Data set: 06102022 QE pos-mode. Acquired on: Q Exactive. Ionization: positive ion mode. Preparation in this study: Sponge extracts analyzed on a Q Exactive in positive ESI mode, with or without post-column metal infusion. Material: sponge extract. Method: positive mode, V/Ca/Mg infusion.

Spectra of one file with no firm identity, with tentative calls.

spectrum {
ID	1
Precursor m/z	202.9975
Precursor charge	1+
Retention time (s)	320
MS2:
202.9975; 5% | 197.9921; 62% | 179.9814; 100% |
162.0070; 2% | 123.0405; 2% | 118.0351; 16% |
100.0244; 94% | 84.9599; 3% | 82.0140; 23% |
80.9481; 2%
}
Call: Probably not a sample metabolite as such: magnesium adduct ion, MgC4H7N2O4S+. (p = 0.50)

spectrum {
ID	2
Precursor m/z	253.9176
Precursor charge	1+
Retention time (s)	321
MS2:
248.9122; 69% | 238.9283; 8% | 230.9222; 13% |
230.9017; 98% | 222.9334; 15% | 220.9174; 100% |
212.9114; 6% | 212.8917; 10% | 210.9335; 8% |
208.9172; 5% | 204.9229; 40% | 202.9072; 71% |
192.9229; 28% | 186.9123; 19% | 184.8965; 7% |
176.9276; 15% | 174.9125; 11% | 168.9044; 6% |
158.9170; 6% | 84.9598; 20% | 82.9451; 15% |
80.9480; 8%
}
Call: Likely inorganic or metal-containing ion. (p = 0.80)

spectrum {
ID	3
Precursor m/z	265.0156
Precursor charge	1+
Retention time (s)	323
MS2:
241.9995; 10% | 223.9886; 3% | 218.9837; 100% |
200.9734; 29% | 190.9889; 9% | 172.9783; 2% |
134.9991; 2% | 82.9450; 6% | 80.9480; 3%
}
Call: Likely metal adduct ion. (p = 0.66)

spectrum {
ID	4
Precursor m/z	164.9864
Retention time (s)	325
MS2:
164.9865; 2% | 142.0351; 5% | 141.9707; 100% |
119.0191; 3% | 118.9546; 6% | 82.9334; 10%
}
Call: Likely inorganic or metal-containing ion. (p = 0.80)

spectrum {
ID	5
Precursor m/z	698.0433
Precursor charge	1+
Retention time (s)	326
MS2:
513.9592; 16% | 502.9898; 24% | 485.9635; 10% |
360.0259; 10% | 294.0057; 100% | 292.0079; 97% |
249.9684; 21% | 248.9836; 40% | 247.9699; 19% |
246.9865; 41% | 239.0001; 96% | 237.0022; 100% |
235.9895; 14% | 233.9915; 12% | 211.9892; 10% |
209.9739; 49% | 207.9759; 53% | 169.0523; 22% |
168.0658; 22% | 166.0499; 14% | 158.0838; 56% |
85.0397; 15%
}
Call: Fragments with one fitting formula: 168.0658 C8H10NO3+, 85.0397 C3H5N2O+.

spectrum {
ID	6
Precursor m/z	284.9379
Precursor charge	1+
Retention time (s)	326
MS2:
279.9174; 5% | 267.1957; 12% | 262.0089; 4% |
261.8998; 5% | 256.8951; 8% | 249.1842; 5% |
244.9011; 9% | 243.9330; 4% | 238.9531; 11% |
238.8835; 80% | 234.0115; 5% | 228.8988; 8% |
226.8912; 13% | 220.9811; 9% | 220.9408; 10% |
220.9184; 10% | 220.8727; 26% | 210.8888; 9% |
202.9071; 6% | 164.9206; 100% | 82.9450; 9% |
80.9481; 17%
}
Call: Likely inorganic or metal-containing ion. (p = 0.80)

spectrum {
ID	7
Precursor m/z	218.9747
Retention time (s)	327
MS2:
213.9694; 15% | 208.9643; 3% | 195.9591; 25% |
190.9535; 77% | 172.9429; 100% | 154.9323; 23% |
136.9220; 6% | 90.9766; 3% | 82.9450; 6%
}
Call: Likely inorganic or metal-containing ion. (p = 0.80)

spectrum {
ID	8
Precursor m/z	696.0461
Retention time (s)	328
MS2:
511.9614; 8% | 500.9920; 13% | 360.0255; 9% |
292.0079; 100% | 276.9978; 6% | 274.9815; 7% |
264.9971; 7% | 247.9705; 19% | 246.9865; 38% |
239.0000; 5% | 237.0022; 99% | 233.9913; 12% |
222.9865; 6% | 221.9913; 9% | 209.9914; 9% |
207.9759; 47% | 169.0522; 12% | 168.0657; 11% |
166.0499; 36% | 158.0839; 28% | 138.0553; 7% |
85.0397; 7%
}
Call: Fragments with one fitting formula: 168.0657 C8H10NO3+, 138.0553 C7H8NO2+, 85.0397 C3H5N2O+.

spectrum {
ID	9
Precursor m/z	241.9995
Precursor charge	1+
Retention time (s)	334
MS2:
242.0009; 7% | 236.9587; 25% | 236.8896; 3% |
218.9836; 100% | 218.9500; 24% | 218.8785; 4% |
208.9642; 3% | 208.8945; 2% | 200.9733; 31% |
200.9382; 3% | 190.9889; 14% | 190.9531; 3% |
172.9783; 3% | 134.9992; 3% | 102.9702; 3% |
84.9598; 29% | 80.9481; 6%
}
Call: Likely inorganic or metal-containing ion. (p = 0.80)

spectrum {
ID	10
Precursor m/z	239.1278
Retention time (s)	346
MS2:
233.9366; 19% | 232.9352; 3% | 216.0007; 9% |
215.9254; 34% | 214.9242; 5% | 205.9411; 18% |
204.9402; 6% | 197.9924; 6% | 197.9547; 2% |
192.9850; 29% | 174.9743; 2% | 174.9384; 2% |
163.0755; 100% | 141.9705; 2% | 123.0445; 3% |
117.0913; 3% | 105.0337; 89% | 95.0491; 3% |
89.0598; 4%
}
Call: Likely formula C13H18O4 ([M+H]+, ion C13H19O4+). Likely class: Benzene and substituted derivatives. (p = 0.82).
Peak assignments: 163.0755 = C10H11O2+ loss of C3H8O2 | 105.0337 = C7H5O+ | 89.0598 = C4H9O2+

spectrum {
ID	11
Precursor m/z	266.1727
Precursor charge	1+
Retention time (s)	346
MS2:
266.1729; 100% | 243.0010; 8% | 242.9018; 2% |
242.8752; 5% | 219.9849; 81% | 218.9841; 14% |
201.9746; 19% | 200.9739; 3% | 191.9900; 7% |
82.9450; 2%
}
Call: Ion formula C13H25NNaO3+; adduct and structure open. Another ion of the same compound would help confirm this. Much of the strong signal is not assigned to this ion.

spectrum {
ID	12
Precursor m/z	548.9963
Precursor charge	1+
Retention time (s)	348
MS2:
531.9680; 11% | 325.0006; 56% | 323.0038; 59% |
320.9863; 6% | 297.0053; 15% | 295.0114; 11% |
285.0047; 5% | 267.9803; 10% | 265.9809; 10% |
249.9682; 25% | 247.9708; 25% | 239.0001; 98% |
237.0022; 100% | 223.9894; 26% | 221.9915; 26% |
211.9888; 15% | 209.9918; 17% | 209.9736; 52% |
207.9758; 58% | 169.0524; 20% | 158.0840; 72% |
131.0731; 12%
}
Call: Tentative formulas, best first: C14H17N2O17S2+ 0.20.

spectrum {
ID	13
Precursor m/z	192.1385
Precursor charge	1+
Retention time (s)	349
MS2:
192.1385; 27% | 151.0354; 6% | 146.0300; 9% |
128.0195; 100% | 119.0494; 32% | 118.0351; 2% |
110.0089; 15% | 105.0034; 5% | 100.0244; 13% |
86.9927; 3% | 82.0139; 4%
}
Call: Ion formula C12H18NO+; adduct and structure open. Much of the strong signal is not assigned to this ion.

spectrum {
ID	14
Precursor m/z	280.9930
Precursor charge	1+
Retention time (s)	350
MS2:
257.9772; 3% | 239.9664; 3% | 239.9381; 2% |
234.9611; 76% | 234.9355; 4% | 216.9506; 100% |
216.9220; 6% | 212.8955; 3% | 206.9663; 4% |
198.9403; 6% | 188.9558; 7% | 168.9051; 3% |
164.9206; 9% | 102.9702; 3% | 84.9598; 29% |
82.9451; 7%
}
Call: Likely inorganic or metal-containing ion. (p = 0.80)

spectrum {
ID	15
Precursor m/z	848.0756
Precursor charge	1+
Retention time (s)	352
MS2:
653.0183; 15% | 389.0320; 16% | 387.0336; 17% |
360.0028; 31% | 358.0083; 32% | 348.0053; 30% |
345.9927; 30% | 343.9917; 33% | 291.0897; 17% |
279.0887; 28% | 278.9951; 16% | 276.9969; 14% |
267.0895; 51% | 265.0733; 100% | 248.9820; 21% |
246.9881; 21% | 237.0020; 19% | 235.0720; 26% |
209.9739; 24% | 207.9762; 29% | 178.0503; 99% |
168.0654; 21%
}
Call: No confident match or formula.
